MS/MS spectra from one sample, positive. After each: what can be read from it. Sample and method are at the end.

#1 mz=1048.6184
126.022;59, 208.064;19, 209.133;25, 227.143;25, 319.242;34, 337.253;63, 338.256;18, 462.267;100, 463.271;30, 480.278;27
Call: [2M+NH4]+ of C26H45NO7S; probably Taurocholic acid, CC(CCC(=O)NCCS(=O)(=O)O)C1CCC2C3C(O)CC4CC(O)CCC4(C)C3CC(O)C12C or a near isomer. Another ion of the same compound would help confirm this. (p = 0.75). Elutes at 3.7 min.
Peaks: 126.022: C2H8NO3S+; 208.064: C7H14NO4S+; 227.143: C16H19O+

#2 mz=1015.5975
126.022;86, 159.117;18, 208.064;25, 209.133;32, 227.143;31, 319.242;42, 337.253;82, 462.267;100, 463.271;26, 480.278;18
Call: Low-mass fragments fit 159.117 C12H15+. Elutes at 3.6 min.

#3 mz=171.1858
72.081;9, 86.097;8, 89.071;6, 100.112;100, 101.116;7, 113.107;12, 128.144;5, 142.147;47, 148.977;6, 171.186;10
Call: Ion C10H23N2+, likely [M+H]+ of C10H22N2; structure open. (p = 0.89). Elutes at 3.1 min.
Possible structures for C10H22N2 [M+H]+ (probability): N,N,N',N'-tetraethylethene-1,2-diamine, CCN(C=CN(CC)CC)CC (17%); not listed (83%)
Peaks: 72.081: C4H10N+ (loss of C6H13N); 86.097: C5H12N+ (loss of C5H11N); 100.112: C6H14N+ (loss of C4H9N); 113.107: C6H13N2+ (loss of C4H10); 128.144: C8H18N+ (loss of C2H5N); 171.186: C10H23N2+ (precursor)

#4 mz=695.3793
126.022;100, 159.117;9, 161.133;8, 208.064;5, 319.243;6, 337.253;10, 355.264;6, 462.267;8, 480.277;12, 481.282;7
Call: Ion C32H59N2O12S+, likely [M+NH4]+ of C32H55NO12S; structure open. (p = 0.87). Elutes at 3.1 min.
Peaks: 126.022: C2H8NO3S+; 159.117: C12H15+; 161.133: C12H17+; 208.064: C7H14NO4S+; 319.243: C24H31+; 355.264: C24H35O2+

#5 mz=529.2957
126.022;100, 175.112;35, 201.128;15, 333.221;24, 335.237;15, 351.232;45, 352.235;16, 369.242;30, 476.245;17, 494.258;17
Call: Ion formula probably C26H45N2O7S+. (p = 0.53). Elutes at 3.7 min.
Peaks: 126.022: C2H8NO3S+; 175.112: C12H15O+; 201.128: C14H17O+; 494.258: C26H40NO6S+ (loss of H2O + NH3)

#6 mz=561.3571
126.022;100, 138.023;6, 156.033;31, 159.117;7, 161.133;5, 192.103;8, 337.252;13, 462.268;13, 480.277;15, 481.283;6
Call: Ion C28H53N2O7S+, likely [M+NH4]+ of C28H49NO7S; structure open. A better scan would help confirm this. (p = 0.90). Elutes at 3.2 min.
Possible structures for C28H49NO7S [M+NH4]+ (probability): CCC1C(O)C2C3CCC(C(C)CCC(=O)NCCS(=O)(=O)O)C3(C)CC(O)C2C2(C)CCC(O)CC12 (16%); CCOC1CC2CC(O)CCC2(C)C2CC(O)C3(C)C(C(C)CCC(=O)NCCS(=O)(=O)O)CCC3C12 (in silico) (5%); CCOC1CCC2(C)C(C1)CC(O)C1C2CC(O)C2(C)C(C(C)CCC(=O)NCCS(=O)(=O)O)CCC12 (in silico) (4%); not listed (75%)
Peaks: 126.022: C2H8NO3S+; 138.023: C3H8NO3S+; 156.033: C3H10NO4S+; 159.117: C12H15+; 161.133: C12H17+; 192.103: C11H14NO2+; 337.252: C16H37N2O3S+; 462.268: C26H40NO4S+ (loss of C2H13NO3); 480.277: C26H42NO5S+ (loss of C2H11NO2)

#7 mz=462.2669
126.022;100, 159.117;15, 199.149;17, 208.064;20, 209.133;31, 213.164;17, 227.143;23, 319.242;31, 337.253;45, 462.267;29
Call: Ion formula probably C26H40NO4S+. Possibly formed in the source. (p = 0.64). Elutes at 3.6 min.
Peaks: 126.022: C2H8NO3S+; 159.117: C12H15+; 199.149: C15H19+; 208.064: C7H14NO4S+; 209.133: C16H17+; 213.164: C16H21+; 227.143: C16H19O+; 319.242: C24H31+; 337.253: C24H33O+; 462.267: C26H40NO4S+ (precursor)

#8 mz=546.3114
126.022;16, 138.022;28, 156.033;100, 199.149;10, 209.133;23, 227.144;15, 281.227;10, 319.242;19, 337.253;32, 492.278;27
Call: [M+H]+ of C27H47NO8S; a weak lead is CC(CCC(=O)NC(CO)CS(=O)(=O)O)C1CCC2C3C(O)CC4CC(O)CCC4(C)C3CC(O)C12C or something close to it. Likely class: Steroids and steroid derivatives. (p = 0.52). Elutes at 3.5 min.
Possible structures for C27H47NO8S [M+H]+ (probability): CC(CCC(=O)NC(CO)CS(=O)(=O)O)C1CCC2C3C(O)CC4CC(O)CCC4(C)C3CC(O)C12C (41%); not listed (59%)
Peaks: 126.022: C2H8NO3S+; 138.022: C3H8NO3S+; 156.033: C3H10NO4S+; 199.149: C15H19+; 209.133: C16H17+; 227.144: C16H19O+; 281.227: C21H29+; 319.242: C24H31+; 337.253: C24H33O+; 492.278: C27H42NO5S+ (loss of 3 H2O)

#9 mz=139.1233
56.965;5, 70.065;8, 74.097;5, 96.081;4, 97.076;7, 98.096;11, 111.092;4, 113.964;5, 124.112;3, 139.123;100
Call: Ion formula probably C8H15N2+. (p = 0.56). Elutes at 3.8 min.
Peaks: 70.065: C4H8N+ (loss of C4H7N); 74.097: C4H12N+ (loss of C4H3N); 96.081: C6H10N+ (loss of C2H5N); 97.076: C5H9N2+ (loss of C3H6); 98.096: C6H12N+ (loss of C2H3N); 111.092: C6H11N2+ (loss of C2H4); 139.123: C8H15N2+ (precursor)

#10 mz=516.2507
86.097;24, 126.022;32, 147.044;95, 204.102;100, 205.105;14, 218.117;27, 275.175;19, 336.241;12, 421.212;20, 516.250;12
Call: Low-mass fragments fit 86.097 C5H12N+. Elutes at 3.1 min.

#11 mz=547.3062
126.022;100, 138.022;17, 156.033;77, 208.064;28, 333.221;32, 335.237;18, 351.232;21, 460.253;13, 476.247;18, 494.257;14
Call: Ion formula probably C26H47N2O8S+. A better scan would help confirm this. (p = 0.63). Elutes at 3.2 min.
Peaks: 126.022: C2H8NO3S+; 138.022: C3H8NO3S+; 156.033: C3H10NO4S+; 208.064: C7H14NO4S+; 476.247: C26H38NO5S+ (loss of H9NO3); 494.257: C26H40NO6S+ (loss of 2 H2O + NH3)

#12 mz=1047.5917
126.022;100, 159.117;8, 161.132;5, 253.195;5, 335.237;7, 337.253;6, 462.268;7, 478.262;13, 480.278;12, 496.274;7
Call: Low-mass fragments fit 161.132 C12H17+, 159.117 C12H15+. Elutes at 3.4 min.

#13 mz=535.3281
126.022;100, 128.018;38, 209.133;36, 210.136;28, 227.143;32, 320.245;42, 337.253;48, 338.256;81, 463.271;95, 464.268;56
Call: No annotation. Elutes at 3.5 min.

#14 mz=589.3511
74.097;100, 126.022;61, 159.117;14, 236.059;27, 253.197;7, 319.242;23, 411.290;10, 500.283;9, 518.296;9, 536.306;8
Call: Ion formula probably C29H53N2O8S+. (p = 0.61). Elutes at 3.5 min.
Peaks: 74.097: C4H12N+; 126.022: C2H8NO3S+; 159.117: C12H15+; 236.059: C8H14NO5S+; 500.283: C29H42NO4S+ (loss of H11NO4); 518.296: C29H44NO5S+ (loss of H9NO3); 536.306: C29H46NO6S+ (loss of 2 H2O + NH3)

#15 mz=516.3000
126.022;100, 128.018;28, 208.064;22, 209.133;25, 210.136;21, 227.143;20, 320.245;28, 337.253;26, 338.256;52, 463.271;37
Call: [M+H]+ of C26H45NO7S; probably Taurocholic acid, CC(CCC(=O)NCCS(=O)(=O)O)C1CCC2C3C(O)CC4CC(O)CCC4(C)C3CC(O)C12C or a near isomer. Likely class: Steroids and steroid derivatives. (p = 0.82). Elutes at 3.6 min.
Possible structures for C26H45NO7S [M+H]+ (probability): Taurocholic acid, CC(CCC(=O)NCCS(=O)(=O)O)C1CCC2C3C(O)CC4CC(O)CCC4(C)C3CC(O)C12C (12%); CC(CCC(=O)NCCS(=O)(=O)O)C1CCC2C3(O)CCC4CC(O)CCC4(C)C3CC(O)C12C (11%); CC(CCC(=O)NCCS(=O)(=O)O)C1CCC2C3C(O)CC4CC(O)CCC4(C)C3C(O)CC12C (4%); not listed (73%)
Peaks: 126.022: C2H8NO3S+; 208.064: C7H14NO4S+; 209.133: C16H17+; 227.143: C16H19O+; 337.253: C24H33O+

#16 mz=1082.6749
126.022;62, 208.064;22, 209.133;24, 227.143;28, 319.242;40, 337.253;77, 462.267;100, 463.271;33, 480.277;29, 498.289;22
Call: Unknown. Elutes at 3.6 min.

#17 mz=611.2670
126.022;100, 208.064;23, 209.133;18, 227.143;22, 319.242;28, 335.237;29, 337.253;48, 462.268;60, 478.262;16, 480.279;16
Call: Ion C26H47N2O10S2+, likely [M+NH4]+ of C26H43NO10S2; structure open. (p = 0.78). Elutes at 3.2 min.
Possible structures for C26H43NO10S2 [M+NH4]+ (probability): CC(CCC(=O)NCCS(=O)(=O)O)C1CCC2C3C(O)C=C4CC(OS(=O)(=O)O)CCC4(C)C3CC(O)C12C (14%); CC(CCC(=O)NCCS(=O)(=O)O)C1CCC2C3C(OS(=O)(=O)O)CC4CC(=O)CCC4(C)C3CC(O)C12C (in silico) (6%); CC(CCC(=O)NCCS(=O)(=O)O)C1CCC2C3C(O)CC4CC(=O)CCC4(C)C3CC(OS(=O)(=O)O)C12C (in silico) (3%); not listed (77%)
Peaks: 126.022: C2H8NO3S+; 208.064: C7H14NO4S+; 227.143: C16H19O+

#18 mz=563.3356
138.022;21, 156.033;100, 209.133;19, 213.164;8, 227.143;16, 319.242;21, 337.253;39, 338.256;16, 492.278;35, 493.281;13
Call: [M+NH4]+ of C27H47NO8S, probably CC(CCC(=O)NC(CO)CS(=O)(=O)O)C1CCC2C3C(O)CC4CC(O)CCC4(C)C3CC(O)C12C. (p = 0.70). Elutes at 3.5 min.
Possible structures for C27H47NO8S [M+NH4]+ (probability): CC(CCC(=O)NC(CO)CS(=O)(=O)O)C1CCC2C3C(O)CC4CC(O)CCC4(C)C3CC(O)C12C (70%); not listed (30%)
Peaks: 138.022: C3H8NO3S+; 156.033: C3H10NO4S+; 213.164: C16H21+; 227.143: C16H19O+; 492.278: C27H42NO5S+ (loss of H9NO3)

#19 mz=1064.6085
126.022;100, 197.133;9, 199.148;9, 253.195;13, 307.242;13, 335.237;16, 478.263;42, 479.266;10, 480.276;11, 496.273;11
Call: Unknown. Elutes at 3.4 min.

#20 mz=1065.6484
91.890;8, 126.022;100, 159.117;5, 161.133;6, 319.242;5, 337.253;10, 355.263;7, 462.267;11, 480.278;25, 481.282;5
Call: Low-mass fragments fit 161.133 C12H17+, 159.117 C12H15+. Elutes at 3.3 min.

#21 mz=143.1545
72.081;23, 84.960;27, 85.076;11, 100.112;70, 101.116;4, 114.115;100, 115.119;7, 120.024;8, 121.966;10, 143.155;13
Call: Ion C8H19N2+, likely [M+H]+ of C8H18N2; structure open. (p = 0.74). Elutes at 3.4 min.
Peaks: 72.081: C4H10N+ (loss of C4H9N); 85.076: C4H9N2+ (loss of C4H10); 100.112: C6H14N+ (loss of C2H5N); 143.155: C8H19N2+ (precursor)

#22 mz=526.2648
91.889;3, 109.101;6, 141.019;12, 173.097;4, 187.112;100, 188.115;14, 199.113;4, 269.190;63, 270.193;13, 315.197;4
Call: Low-mass fragments fit 141.019 C6H5O4+, 109.101 C8H13+. Elutes at 3.4 min.

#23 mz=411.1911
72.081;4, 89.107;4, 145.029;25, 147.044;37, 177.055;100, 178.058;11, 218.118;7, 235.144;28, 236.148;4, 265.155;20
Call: [M+H]+ of C23H26N2O5, probably COc1cc(C=CC(=O)NCCCCNC(=O)C=Cc2ccc(O)cc2)ccc1O. (p = 0.72). Elutes at 3.4 min.
Possible structures for C23H26N2O5 [M+H]+ (probability): COc1cc(C=CC(=O)NCCCCNC(=O)C=Cc2ccc(O)cc2)ccc1O (72%); Coumaroyl feruloylputrescine, COc1cc(C=CC(=O)N(CCCCN)C(=O)C=Cc2ccc(O)cc2)ccc1O (4%); not listed (24%)
Peaks: 89.107: C4H13N2+; 145.029: C9H5O2+; 147.044: C9H7O2+ coumaroyl acylium; 177.055: C10H9O3+ feruloyl acylium; 218.118: C13H16NO2+; 235.144: C13H19N2O2+; 265.155: C14H21N2O3+

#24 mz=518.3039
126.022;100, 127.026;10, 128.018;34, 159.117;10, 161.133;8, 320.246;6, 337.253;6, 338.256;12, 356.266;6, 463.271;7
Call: Low-mass fragments fit 161.133 C12H17+, 159.117 C12H15+. Elutes at 3.2 min.

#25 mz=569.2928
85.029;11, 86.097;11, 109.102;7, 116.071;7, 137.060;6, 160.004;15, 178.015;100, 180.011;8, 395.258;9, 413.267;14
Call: Low-mass fragments fit 116.071 C5H10NO2+, 109.102 C8H13+, 86.097 C5H12N+, 85.029 C4H5O2+. Elutes at 3.5 min.

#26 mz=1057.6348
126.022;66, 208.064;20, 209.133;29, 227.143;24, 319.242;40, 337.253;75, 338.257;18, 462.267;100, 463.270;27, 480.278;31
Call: Unknown. Elutes at 3.6 min.

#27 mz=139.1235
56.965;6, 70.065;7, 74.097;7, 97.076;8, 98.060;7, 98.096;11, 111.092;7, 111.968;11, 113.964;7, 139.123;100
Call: Ion formula probably C8H15N2+. This spectrum alone may not be enough to confirm it. Elutes at 3.1 min.

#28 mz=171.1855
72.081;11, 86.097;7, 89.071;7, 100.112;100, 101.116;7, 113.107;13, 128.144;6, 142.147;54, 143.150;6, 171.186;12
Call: Ion C10H23N2+, likely [M+H]+ of C10H22N2; structure open. (p = 0.89). Elutes at 3.4 min.
Possible structures for C10H22N2 [M+H]+ (probability): N,N,N',N'-tetraethylethene-1,2-diamine, CCN(C=CN(CC)CC)CC (17%); not listed (83%)
Peaks: 72.081: C4H10N+ (loss of C6H13N); 86.097: C5H12N+ (loss of C5H11N); 100.112: C6H14N+ (loss of C4H9N); 113.107: C6H13N2+ (loss of C4H10); 128.144: C8H18N+ (loss of C2H5N); 171.186: C10H23N2+ (precursor)

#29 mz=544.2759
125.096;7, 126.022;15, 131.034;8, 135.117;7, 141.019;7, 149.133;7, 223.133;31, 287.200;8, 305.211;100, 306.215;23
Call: Ion formula probably C26H42NO11+. (p = 0.69). Elutes at 3.7 min.
Peaks: 125.096: C8H13O+; 131.034: C5H7O4+; 135.117: C10H15+; 141.019: C6H5O4+; 149.133: C11H17+; 223.133: C13H19O3+; 287.200: C19H27O2+; 305.211: C19H29O3+

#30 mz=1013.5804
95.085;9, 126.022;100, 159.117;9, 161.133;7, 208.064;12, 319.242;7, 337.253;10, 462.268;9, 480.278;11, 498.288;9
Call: Ion formula probably C52H89N2O13S2+. Another ion of the same compound would help confirm this. (p = 0.90). Elutes at 3.4 min.
Peaks: 95.085: C7H11+; 126.022: C2H8NO3S+; 159.117: C12H15+; 161.133: C12H17+; 208.064: C7H14NO4S+; 462.268: C26H40NO4S+; 480.278: C26H42NO5S+

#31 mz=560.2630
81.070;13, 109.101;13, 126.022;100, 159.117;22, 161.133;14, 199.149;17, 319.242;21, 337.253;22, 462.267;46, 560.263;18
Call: Low-mass fragments fit 161.133 C12H17+, 159.117 C12H15+, 109.101 C8H13+, 81.070 C6H9+. Elutes at 3.8 min.

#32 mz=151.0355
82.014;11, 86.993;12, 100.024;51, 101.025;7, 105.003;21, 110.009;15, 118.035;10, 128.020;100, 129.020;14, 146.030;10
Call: Probably not a sample metabolite as such: magnesium adduct ion, MgC5H7N2O2+. (p = 0.79). Elutes at 3.1 min.

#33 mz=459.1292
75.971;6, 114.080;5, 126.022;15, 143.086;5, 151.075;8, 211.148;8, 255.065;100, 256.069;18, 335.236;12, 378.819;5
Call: Ion formula probably C23H23O10+. (p = 0.78). Elutes at 3.1 min.
Peaks: 143.086: C11H11+; 151.075: C9H11O2+; 211.148: C16H19+; 255.065: C15H11O4+

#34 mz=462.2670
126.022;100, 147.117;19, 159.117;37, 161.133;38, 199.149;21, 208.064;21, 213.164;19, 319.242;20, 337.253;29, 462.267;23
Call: Ion formula probably C26H40NO4S+. (p = 0.64). Elutes at 3.3 min.
Peaks: 126.022: C2H8NO3S+; 147.117: C11H15+; 159.117: C12H15+; 161.133: C12H17+; 199.149: C15H19+; 208.064: C7H14NO4S+; 213.164: C16H21+; 319.242: C24H31+; 337.253: C24H33O+; 462.267: C26H40NO4S+ (precursor)

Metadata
Species: Mus musculus
MS platform: Q Exactive
Treatment: mono-colonized with Bifidobacterium breve
Material: feces
Project: Mono-Colonized GF Reporter Mice
